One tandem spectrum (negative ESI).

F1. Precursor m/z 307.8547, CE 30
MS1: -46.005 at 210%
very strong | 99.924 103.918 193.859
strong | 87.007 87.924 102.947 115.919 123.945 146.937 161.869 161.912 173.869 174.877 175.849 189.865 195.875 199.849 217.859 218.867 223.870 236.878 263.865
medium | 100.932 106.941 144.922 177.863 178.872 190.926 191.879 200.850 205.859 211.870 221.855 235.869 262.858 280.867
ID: Reads as inorganic or metal-containing ion. (p = 0.80). tR 833 s.

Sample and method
Organism or sample type: Homo sapiens
Study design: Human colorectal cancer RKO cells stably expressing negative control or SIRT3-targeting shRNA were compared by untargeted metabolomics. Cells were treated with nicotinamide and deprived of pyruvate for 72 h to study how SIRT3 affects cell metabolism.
Material: colorectal cancer cells
Genotype: SIRT3 knockdown (shSIRT3)
Method: negative mode, HSS T3 reversed phase
Strain: RKO
Treatment: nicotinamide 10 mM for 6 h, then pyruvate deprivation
Time: 72 h pyruvate deprivation
Dataset: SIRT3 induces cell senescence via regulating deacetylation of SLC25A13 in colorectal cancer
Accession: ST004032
